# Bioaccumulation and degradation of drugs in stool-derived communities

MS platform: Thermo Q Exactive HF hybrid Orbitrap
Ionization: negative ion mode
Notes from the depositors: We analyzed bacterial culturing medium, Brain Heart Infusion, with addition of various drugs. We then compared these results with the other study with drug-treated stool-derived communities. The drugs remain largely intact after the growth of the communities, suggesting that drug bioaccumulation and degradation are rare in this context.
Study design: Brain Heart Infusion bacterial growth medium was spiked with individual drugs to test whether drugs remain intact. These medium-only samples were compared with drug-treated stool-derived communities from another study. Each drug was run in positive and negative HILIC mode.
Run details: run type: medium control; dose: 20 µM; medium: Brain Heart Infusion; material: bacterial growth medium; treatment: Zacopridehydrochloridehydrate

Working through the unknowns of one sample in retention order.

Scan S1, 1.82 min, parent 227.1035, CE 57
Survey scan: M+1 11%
227.103 999 = C10H15N2O4- (precursor)
183.113 517 = C9H15N2O2-
82.029 160 = C4H4NO-
127.087 112 = C6H11N2O-
116.071 77 = C5H10NO2-
206.761 44
90.917 39
Interpretation: Likely Pyroglutamylvaline, CC(C)C(NC(=O)C1CCC(=O)N1)C(=O)O or a close isomer (C10H16N2O4, [M-H]-). Class: Carboxylic acids and derivatives. (p = 0.84).
Structure candidates for C10H16N2O4 [M-H]-, most likely first: Pyroglutamylvaline, CC(C)C(NC(=O)C1CCC(=O)N1)C(=O)O: 84%; 2-[(5-oxopyrrolidine-2-carbonyl)amino]pentanoic acid, CCCC(NC(=O)C1CCC(=O)N1)C(=O)O: 4%; not listed: 12%

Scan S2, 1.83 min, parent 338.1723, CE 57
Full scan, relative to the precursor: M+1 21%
338.172 999 = C16H24N3O5- (precursor)
130.086 589 = C6H12NO2-
133.049 254 = C5H9O4-
82.029 153 = C4H4NO-
98.060 118 = C5H8NO-
74.919 115
235.889 113
Interpretation: C16H24N3O5-; most likely C16H25N3O5 as [M-H]-. No structure assigned. This scan alone may not settle the call. (p = 0.83).
Structure candidates for C16H25N3O5 [M-H]-, most likely first: CCC(C)C(NC(=O)C1CCCN1C(=O)C1CCC(=O)N1)C(=O)O (in silico): 6%; CC(C)CC(NC(=O)C1CCCN1C(=O)C1CCC(=O)N1)C(=O)O (in silico): 4%; not listed: 90%

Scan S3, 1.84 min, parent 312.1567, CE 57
134.046 999 = C4H8NO4-
312.157 178 = C14H22N3O5- (precursor)
88.039 93 = C3H6NO2-
107.035 90 = C3H7O4-
266.089 55
223.108 49 = C11H15N2O3-
130.086 38
Interpretation: C14H22N3O5-; most likely C14H23N3O5 as [M-H]-. No structure assigned. This scan alone may not settle the call. (p = 0.88) The spectrum may be mixed.
Structure candidates for C14H23N3O5 [M-H]-, most likely first: CCC(C)C(NC(=O)C1CCC(=O)N1)C(=O)NC(C)C(=O)O (in silico): 9%; CC(C)CC(NC(=O)C1CCC(=O)N1)C(=O)NC(C)C(=O)O (in silico): 4%; not listed: 87%

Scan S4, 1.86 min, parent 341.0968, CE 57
112.985 999 = C2F3O2-
68.995 817 = CF3-
113.042 168 = C3H7F2O2-
164.861 164
111.137 162
64.911 143
Interpretation: Likely Pyroglutamylvaline, CC(C)C(NC(=O)C1CCC(=O)N1)C(=O)O or a close isomer (C10H16N2O4, [M+CF3COO]-). This ion alone may not settle the call. (p = 0.79)

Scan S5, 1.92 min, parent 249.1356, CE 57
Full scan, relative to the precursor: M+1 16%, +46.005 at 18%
249.136 999 = C12H17N4O2- (precursor)
169.098 901 = C8H13N2O2-
67.029 267 = C3H3N2-
93.045 94 = C5H5N2-
181.097 71 = C9H13N2O2-
111.020 67 = C4H3N2O2-
206.129 48 = C11H16N3O-
112.026 41
140.070 33
228.757 31
Interpretation: [M-H]- of C12H18N4O2; a weak lead is Cyclo(histidyl-leucyl), CC(C)CC1NC(=O)C(Cc2cnc[nH]2)NC1=O or something close to it. Class: Carboxylic acids and derivatives. (p = 0.67).
Structure candidates for C12H18N4O2 [M-H]-, most likely first: Cyclo(histidyl-leucyl), CC(C)CC1NC(=O)C(Cc2cnc[nH]2)NC1=O: 67%; not listed: 33%

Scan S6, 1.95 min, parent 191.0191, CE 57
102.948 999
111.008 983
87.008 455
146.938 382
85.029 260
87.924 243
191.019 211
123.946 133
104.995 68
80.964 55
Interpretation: Likely Citric acid, O=C(O)CC(O)(CC(=O)O)C(=O)O (C6H8O7, [M-H]-).

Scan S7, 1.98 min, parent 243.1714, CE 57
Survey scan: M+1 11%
243.171 999 = C12H23N2O3- (precursor)
130.087 230 = C6H12NO2-
199.181 145 = C11H23N2O-
129.102 25 = C6H13N2O-
182.154 22 = C11H20NO-
78.057 20
110.024 19 = C5H4NO2-
52.929 17
57.979 17
70.925 16
Interpretation: C12H23N2O3-; most likely C12H24N2O3 as [M-H]-. No structure assigned. Class: Carboxylic acids and derivatives. (p = 0.98).
Structure candidates for C12H24N2O3 [M-H]-, most likely first: Leucylleucine, CC(C)CC(N)C(=O)NC(CC(C)C)C(=O)O: 30%; H-Leu-Ile-OH, CCC(C)C(NC(=O)C(N)CC(C)C)C(=O)O: 13%; H-Ile-Leu-OH, CCC(C)C(N)C(=O)NC(CC(C)C)C(=O)O: 5%; Isoleucylisoleucine, CCC(C)C(N)C(=O)NC(C(=O)O)C(C)CC: 4%; not listed: 48%

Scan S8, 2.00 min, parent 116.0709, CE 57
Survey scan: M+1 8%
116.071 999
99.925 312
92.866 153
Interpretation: The ion is C5H10NO2-. This scan alone may not settle the call.

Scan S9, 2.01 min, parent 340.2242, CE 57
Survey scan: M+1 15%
340.224 999 = C17H30N3O4- (precursor)
130.087 519 = C6H12NO2-
181.835 115
Interpretation: [M-H]- of C17H31N3O4; a weak lead is diprotin A, CCC(C)C(N)C(=O)N1CCCC1C(=O)NC(C(=O)O)C(C)CC or something close to it. This scan alone may not settle the call. (p = 0.55).
Structure candidates for C17H31N3O4 [M-H]-, most likely first: diprotin A, CCC(C)C(N)C(=O)N1CCCC1C(=O)NC(C(=O)O)C(C)CC: 55%; Leu-Pro-Ile, CCC(C)C(NC(=O)C1CCCN1C(=O)C(N)CC(C)C)C(=O)O: 4%; Ile-Pro-Leu, CCC(C)C(N)C(=O)N1CCCC1C(=O)NC(CC(C)C)C(=O)O: 3%; CCC(C)C(N)C(=O)N1CCCC1C(=O)NC(C(=O)O)C(C)(C)C: 3%; not listed: 35%

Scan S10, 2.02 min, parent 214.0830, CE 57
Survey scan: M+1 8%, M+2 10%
170.057 999 = C6H8N3O3-
111.019 152 = C4H3N2O2-
192.987 119
109.041 119 = C5H5N2O-
Interpretation: C8H12N3O4-; most likely C8H13N3O4 as [M-H]-. No structure assigned. (p = 0.73)

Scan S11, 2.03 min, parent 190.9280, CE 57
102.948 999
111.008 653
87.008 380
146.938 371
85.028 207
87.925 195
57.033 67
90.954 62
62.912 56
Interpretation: Reads as inorganic or metal-containing ion. (p = 0.80)

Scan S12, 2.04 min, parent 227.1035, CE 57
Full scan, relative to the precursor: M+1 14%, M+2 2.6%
227.103 999 = C10H15N2O4- (precursor)
183.113 536 = C9H15N2O2-
82.029 161 = C4H4NO-
127.087 94 = C6H11N2O-
80.964 63
116.071 58 = C5H10NO2-
146.904 55
70.029 55 = C3H4NO-
112.039 40 = C5H6NO2-
121.107 38
Interpretation: Likely Pyroglutamylvaline, CC(C)C(NC(=O)C1CCC(=O)N1)C(=O)O or a close isomer (C10H16N2O4, [M-H]-). (p = 0.84).
Structure candidates for C10H16N2O4 [M-H]-, most likely first: Pyroglutamylvaline, CC(C)C(NC(=O)C1CCC(=O)N1)C(=O)O: 84%; 2-[(5-oxopyrrolidine-2-carbonyl)amino]pentanoic acid, CCCC(NC(=O)C1CCC(=O)N1)C(=O)O: 4%; not listed: 12%

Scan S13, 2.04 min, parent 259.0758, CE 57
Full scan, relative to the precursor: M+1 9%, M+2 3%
259.076 999 = C10H15N2O4S- (precursor)
167.082 271 = C8H11N2O2-
215.085 169 = C9H15N2O2S-
82.029 161 = C4H4NO-
211.072 75 = C9H11N2O4-
127.957 39
Interpretation: Likely PyroGlu-Met, CSCCC(NC(=O)C1CCC(=O)N1)C(=O)O or a close isomer (C10H16N2O4S, [M-H]-). (p = 0.71).
Structure candidates for C10H16N2O4S [M-H]-, most likely first: PyroGlu-Met, CSCCC(NC(=O)C1CCC(=O)N1)C(=O)O: 71%; not listed: 29%

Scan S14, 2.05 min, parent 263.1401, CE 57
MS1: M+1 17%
263.140 999 = C14H19N2O3- (precursor)
116.071 196 = C5H10NO2-
127.087 100 = C6H11N2O-
119.929 57
121.932 51
Interpretation: Likely Phenylalanylvaline, CC(C)C(NC(=O)C(N)Cc1ccccc1)C(=O)O or a close isomer (C14H20N2O3, [M-H]-). Class: Carboxylic acids and derivatives. This scan alone may not settle the call. (p = 0.72).
Structure candidates for C14H20N2O3 [M-H]-, most likely first: Phenylalanylvaline, CC(C)C(NC(=O)C(N)Cc1ccccc1)C(=O)O: 72%; not listed: 28%

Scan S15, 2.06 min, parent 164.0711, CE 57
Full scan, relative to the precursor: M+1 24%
147.044 999 = C9H7O2-
164.071 724 = C9H10NO2- (precursor)
72.008 407 = C2H2NO2-
136.833 108
Interpretation: C9H10NO2-; most likely C9H11NO2 as [M-H]-. No structure assigned. (p = 0.88).
Structure candidates for C9H11NO2 [M-H]-, most likely first: Phenylalanine, NC(Cc1ccccc1)C(=O)O: 31%; not listed: 69%

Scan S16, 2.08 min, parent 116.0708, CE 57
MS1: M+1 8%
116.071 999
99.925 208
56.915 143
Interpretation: The ion is C5H10NO2-. This scan alone may not settle the call.

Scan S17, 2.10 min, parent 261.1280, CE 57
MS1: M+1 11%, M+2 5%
261.128 999 = C11H21N2O3S- (precursor)
80.964 218 = HO3S-
130.087 214 = C6H12NO2-
167.082 72 = C8H11N2O2-
79.956 43
217.081 36
72.054 28
152.914 28
Interpretation: Tentative composition C11H21N2O3S-. (p = 0.64).
Structure candidates for C11H22N2O3S [M-H]-, most likely first: methionylisoleucine, CCC(C)C(NC(=O)C(N)CCSC)C(=O)O: 15%; Met-Leu, CSCCC(N)C(=O)NC(CC(C)C)C(=O)O: 7%; not listed: 78%

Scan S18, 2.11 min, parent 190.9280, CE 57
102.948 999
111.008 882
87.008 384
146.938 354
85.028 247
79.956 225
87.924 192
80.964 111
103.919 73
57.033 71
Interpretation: Reads as inorganic or metal-containing ion. (p = 0.80) The spectrum may be mixed.

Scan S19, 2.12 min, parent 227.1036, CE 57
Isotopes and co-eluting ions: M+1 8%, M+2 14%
227.104 999 = C10H15N2O4- (precursor)
183.113 555 = C9H15N2O2-
82.029 189 = C4H4NO-
127.087 121 = C6H11N2O-
110.023 69 = C5H4NO2-
63.910 67
86.012 65
113.100 53
Interpretation: Likely Pyroglutamylvaline, CC(C)C(NC(=O)C1CCC(=O)N1)C(=O)O or a close isomer (C10H16N2O4, [M-H]-). Class: Carboxylic acids and derivatives. (p = 0.82).
Structure candidates for C10H16N2O4 [M-H]-, most likely first: Pyroglutamylvaline, CC(C)C(NC(=O)C1CCC(=O)N1)C(=O)O: 82%; 2-[(5-oxopyrrolidine-2-carbonyl)amino]pentanoic acid, CCCC(NC(=O)C1CCC(=O)N1)C(=O)O: 4%; not listed: 14%

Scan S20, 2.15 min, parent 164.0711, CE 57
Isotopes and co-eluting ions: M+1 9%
147.044 999 = C9H7O2-
164.071 660 = C9H10NO2- (precursor)
72.008 428 = C2H2NO2-
92.109 93
Interpretation: C9H10NO2-; most likely C9H11NO2 as [M-H]-. No structure assigned. (p = 0.83).
Structure candidates for C9H11NO2 [M-H]-, most likely first: Phenylalanine, NC(Cc1ccccc1)C(=O)O: 36%; not listed: 64%

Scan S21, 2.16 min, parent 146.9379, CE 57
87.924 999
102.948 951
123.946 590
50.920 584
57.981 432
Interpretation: Reads as inorganic or metal-containing ion. (p = 0.65)

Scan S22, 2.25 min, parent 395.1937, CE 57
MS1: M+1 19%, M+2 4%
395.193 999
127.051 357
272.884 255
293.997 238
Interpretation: The ion is C18H27N4O6-. This scan alone may not settle the call.

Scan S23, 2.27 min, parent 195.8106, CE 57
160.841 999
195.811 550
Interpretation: Reads as inorganic or metal-containing ion. This scan alone may not settle the call. (p = 0.78)

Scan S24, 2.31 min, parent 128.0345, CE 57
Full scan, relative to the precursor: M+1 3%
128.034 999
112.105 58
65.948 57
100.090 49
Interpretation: Tentative composition C5H6NO3-.

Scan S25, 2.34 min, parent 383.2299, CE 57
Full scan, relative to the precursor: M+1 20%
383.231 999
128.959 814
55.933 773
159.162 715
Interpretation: The ion is C18H31N4O5-. This scan alone may not settle the call.

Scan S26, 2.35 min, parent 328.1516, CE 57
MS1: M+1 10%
328.152 999 = C14H22N3O6- (precursor)
298.142 566
223.109 319 = C11H15N2O3-
104.034 300 = C3H6NO3-
74.024 271 = C2H4NO2-
179.118 189 = C10H15N2O-
284.127 182
82.029 165 = C4H4NO-
266.152 165
129.103 161 = C6H13N2O-
Interpretation: C14H22N3O6-; most likely C14H23N3O6 as [M-H]-. No structure assigned. (p = 0.71)

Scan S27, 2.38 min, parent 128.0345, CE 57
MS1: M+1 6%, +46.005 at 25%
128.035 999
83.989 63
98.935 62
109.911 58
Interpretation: Tentative composition C5H6NO3-.

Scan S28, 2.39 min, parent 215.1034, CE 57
215.104 999 = C9H15N2O4- (precursor)
114.091 491 = C6H12NO-
74.024 431 = C2H4NO2-
171.150 277
116.071 227 = C5H10NO2-
171.076 203 = C7H11N2O3-
89.023 168 = C3H5O3-
125.023 142 = C6H5O3-
158.081 115 = C7H12NO3-
71.013 84 = C3H3O2-
Interpretation: C9H15N2O4-; most likely C9H16N2O4 as [M-H]-. No structure assigned. Class: Carboxylic acids and derivatives. (p = 0.87) The spectrum may be mixed.

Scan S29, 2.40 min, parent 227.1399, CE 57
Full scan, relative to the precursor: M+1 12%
227.140 999 = C11H19N2O3- (precursor)
114.055 394 = C5H8NO2-
113.035 53 = C4H5N2O2-
183.150 42 = C10H19N2O-
100.909 25
128.972 23
56.943 23
Interpretation: C11H19N2O3-; most likely C11H20N2O3 as [M-H]-. No structure assigned. (p = 0.89).
Structure candidates for C11H20N2O3 [M-H]-, most likely first: H-Ile-Pro-OH, CCC(C)C(N)C(=O)N1CCCC1C(=O)O: 12%; Leucylproline, CC(C)CC(N)C(=O)N1CCCC1C(=O)O: 12%; not listed: 76%

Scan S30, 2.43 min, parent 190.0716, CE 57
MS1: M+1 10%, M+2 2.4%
146.045 999 = C5H8NO4-
102.055 264 = C4H8NO2-
190.071 226 = C7H12NO5- (precursor)
74.024 113 = C2H4NO2-
58.029 85 = C2H4NO-
128.035 68 = C5H6NO3-
84.045 45 = C4H6NO-
110.024 42 = C5H4NO2-
68.905 32
130.083 31
Interpretation: Tentatively N-lactoylthreonine, CC(O)C(=O)NC(C(=O)O)C(C)O (C7H13NO5, [M-H]-). Class: Carboxylic acids and derivatives. (p = 0.67).
Structure candidates for C7H13NO5 [M-H]-, most likely first: N-lactoylthreonine, CC(O)C(=O)NC(C(=O)O)C(C)O: 67%; not listed: 33%

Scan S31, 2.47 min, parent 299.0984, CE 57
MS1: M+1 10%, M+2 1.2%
119.034 999 = C4H7O4-
73.029 86 = C3H5O2-
71.013 41 = C3H3O2-
116.944 30
Interpretation: Tentative composition C10H19O10-. This ion alone may not settle the call. (p = 0.80)

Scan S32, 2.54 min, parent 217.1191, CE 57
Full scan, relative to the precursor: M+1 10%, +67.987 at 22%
187.108 999 = C8H15N2O3-
217.119 861 = C9H17N2O4- (precursor)
130.087 660 = C6H12NO2-
143.118 243 = C7H15N2O-
73.040 68 = C2H5N2O-
101.071 62 = C4H9N2O-
199.110 56
149.044 55
57.902 54
57.986 50
Interpretation: Likely Serylleucine, CC(C)CC(NC(=O)C(N)CO)C(=O)O or a close isomer (C9H18N2O4, [M-H]-). Class: Carboxylic acids and derivatives. (p = 0.71).
Structure candidates for C9H18N2O4 [M-H]-, most likely first: Serylleucine, CC(C)CC(NC(=O)C(N)CO)C(=O)O: 39%; Ser-Ile, CCC(C)C(NC(=O)C(N)CO)C(=O)O: 12%; not listed: 49%

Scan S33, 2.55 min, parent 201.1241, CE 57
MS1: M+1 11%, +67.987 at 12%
201.124 999 = C9H17N2O3- (precursor)
88.040 489 = C3H6NO2-
157.134 181 = C8H17N2O-
171.041 30
130.087 30 = C6H12NO2-
72.044 25 = C3H6NO-
127.050 22 = C5H7N2O2-
Interpretation: C9H17N2O3-; most likely C9H18N2O3 as [M-H]-. No structure assigned. Class: Carboxylic acids and derivatives. (p = 0.88).
Structure candidates for C9H18N2O3 [M-H]-, most likely first: Leu-ala, CC(C)CC(N)C(=O)NC(C)C(=O)O: 11%; not listed: 89%

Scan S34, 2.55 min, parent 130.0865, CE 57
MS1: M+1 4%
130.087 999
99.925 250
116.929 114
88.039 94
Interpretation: Tentative composition C6H12NO2-. This scan alone may not settle the call.
